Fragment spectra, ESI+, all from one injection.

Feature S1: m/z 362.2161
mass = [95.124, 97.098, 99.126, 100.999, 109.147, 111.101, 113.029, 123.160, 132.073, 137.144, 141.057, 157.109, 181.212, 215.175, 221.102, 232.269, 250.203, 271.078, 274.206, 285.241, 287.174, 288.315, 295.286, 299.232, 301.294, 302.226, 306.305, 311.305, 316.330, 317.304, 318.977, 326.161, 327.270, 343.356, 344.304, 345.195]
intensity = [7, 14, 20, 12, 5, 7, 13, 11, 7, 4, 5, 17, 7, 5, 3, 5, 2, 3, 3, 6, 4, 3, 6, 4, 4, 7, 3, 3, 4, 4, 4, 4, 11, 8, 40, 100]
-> Composition C17H32NO7+; not identified further. This scan alone may not settle the call. RT 599 s.

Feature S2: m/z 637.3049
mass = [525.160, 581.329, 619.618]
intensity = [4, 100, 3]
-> Best ion formula, uncertain: C33H51O8P2+. This scan alone may not settle the call. RT 515 s.

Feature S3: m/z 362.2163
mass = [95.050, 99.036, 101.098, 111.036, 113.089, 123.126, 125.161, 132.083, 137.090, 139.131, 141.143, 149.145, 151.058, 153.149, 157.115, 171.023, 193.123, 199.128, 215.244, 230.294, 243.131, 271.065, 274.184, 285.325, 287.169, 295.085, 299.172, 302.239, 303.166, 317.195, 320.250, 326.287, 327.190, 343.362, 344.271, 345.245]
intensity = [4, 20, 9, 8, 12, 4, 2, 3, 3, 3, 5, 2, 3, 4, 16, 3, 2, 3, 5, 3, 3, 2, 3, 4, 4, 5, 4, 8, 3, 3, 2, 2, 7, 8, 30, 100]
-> Composition C17H32NO7+; not identified further. This scan alone may not settle the call. RT 564 s.

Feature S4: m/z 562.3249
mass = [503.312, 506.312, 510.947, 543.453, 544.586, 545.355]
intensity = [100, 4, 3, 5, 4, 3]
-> A weak lead: LPC 18:0, C26H54NO7P, [M+K]+. This scan alone may not settle the call. RT 554 s.

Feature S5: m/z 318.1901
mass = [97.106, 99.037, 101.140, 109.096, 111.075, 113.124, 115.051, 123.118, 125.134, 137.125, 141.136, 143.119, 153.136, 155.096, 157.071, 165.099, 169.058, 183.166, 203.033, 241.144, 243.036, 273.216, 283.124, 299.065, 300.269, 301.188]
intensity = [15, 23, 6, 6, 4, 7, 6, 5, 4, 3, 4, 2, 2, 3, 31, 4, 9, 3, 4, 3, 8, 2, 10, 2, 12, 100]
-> Composition C15H28NO6+; not identified further. This scan alone may not settle the call. RT 540 s.

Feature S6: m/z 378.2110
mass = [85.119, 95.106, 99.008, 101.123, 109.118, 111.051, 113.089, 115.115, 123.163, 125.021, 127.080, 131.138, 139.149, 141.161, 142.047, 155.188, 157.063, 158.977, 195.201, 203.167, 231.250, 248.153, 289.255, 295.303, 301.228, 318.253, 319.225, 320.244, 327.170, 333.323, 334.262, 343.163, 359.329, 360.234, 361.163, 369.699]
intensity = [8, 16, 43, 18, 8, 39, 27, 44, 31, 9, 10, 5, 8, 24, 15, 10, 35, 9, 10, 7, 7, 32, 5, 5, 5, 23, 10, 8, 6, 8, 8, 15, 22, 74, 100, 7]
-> Best ion formula, uncertain: C17H32NO8+. This scan alone may not settle the call. Much of the strong signal is not assigned to this ion. RT 604 s.

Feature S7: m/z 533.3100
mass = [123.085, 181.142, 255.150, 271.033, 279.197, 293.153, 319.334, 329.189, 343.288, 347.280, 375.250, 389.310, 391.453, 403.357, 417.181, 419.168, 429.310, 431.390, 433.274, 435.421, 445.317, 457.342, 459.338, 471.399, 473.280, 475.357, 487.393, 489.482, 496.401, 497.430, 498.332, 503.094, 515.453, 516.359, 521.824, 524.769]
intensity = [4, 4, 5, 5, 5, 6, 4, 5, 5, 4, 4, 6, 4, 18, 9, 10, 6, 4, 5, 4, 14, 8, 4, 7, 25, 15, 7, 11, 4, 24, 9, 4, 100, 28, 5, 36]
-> Best ion formula, uncertain: C30H45O8+. This scan alone may not settle the call. Much of the strong signal is not assigned to this ion. RT 544 s.

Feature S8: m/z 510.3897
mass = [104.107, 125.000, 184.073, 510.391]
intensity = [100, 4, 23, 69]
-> Probably LPC O-18:0, C26H56NO6P, as [M+H]+. RT 604 s.
Fragment ions: 104.107: C5H14NO+ | 125.000: C2H6O4P+ | 184.073: C5H15NO4P+ | 510.391: C26H57NO6P+ precursor

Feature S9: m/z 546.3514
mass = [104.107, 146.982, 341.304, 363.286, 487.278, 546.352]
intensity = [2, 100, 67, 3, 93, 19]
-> Probably LPC 18:0, C26H54NO7P, as [M+Na]+. RT 526 s.
Fragment ions: 146.982: C2H5NaO4P+ | 341.304: C21H41O3+ | 487.278: C23H45NaO7P+ (C3H9N lost) | 546.352: C26H54NNaO7P+ precursor

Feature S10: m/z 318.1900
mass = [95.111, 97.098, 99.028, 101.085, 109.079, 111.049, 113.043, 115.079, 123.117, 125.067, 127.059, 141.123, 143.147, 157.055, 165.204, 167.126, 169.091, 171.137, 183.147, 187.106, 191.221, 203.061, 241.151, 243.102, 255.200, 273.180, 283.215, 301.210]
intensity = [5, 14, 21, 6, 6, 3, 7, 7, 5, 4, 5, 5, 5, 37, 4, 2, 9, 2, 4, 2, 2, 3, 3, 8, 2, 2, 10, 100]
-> Composition C15H28NO6+; not identified further. This scan alone may not settle the call. Much of the strong signal is not assigned to this ion. RT 565 s.

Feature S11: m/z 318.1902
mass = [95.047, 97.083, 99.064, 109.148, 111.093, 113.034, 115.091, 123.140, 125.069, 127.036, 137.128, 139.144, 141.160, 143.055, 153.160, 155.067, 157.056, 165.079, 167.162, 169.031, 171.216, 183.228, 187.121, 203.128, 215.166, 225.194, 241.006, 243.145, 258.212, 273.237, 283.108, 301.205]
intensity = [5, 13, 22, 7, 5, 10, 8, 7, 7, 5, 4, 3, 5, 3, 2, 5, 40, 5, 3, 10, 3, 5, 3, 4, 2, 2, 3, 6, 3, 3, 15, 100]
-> Composition C15H28NO6+; not identified further. This scan alone may not settle the call. Much of the strong signal is not assigned to this ion. RT 587 s.

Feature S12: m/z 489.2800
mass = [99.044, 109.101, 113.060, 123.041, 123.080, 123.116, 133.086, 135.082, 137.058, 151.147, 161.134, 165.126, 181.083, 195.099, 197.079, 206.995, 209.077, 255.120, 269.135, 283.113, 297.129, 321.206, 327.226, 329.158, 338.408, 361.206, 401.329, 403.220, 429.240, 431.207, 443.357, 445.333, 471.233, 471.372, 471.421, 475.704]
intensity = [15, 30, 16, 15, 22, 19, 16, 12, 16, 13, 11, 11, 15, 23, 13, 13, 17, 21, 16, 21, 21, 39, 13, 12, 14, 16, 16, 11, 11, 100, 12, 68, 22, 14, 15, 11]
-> Best ion formula, uncertain: C26H42NaO7+. This scan alone may not settle the call. RT 575 s.

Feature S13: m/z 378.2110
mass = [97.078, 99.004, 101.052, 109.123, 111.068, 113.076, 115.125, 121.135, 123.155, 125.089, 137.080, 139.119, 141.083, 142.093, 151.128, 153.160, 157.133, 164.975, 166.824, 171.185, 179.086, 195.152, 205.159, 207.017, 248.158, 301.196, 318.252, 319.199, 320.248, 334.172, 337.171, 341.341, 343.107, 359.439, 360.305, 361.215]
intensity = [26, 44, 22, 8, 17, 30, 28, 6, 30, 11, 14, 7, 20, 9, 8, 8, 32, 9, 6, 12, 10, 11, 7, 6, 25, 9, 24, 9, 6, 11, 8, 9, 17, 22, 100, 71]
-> Low-mass fragments fit 171.185 C10H23N2+, 157.133 C8H17N2O+. RT 539 s.

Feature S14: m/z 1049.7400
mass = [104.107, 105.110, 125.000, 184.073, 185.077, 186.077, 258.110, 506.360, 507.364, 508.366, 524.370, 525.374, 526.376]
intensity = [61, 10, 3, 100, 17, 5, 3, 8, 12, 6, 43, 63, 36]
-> Best ion formula, uncertain: C52H109N2O14P2+. What was isolated is the M+2 isotope of that ion. RT 550 s.

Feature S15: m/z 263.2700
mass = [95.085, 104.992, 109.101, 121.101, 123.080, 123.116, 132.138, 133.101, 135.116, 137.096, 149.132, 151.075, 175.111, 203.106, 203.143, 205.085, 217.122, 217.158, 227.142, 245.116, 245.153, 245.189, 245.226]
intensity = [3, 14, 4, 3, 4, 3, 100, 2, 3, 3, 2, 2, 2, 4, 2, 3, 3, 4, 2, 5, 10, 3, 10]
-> Best ion formula, uncertain: C14H35N2O2+. RT 532 s.
Fragment ions: 132.138: C7H18NO+ (C7H17NO lost)

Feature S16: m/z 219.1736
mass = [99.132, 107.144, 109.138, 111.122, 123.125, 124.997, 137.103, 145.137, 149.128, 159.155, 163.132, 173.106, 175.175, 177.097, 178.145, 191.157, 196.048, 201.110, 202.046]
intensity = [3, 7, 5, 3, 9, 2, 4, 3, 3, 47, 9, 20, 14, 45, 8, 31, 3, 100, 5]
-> Best ion formula, uncertain: C15H23O+. This scan alone may not settle the call. Much of the strong signal is not assigned to this ion. RT 564 s.

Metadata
Organism: Homo sapiens
Instrument: LTQ Velos ETD
Study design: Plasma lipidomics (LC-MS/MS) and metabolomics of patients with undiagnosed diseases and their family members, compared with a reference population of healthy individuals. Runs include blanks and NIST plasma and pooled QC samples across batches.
Material: blood plasma
Method: LC-MS/MS lipidomics, positive mode
Data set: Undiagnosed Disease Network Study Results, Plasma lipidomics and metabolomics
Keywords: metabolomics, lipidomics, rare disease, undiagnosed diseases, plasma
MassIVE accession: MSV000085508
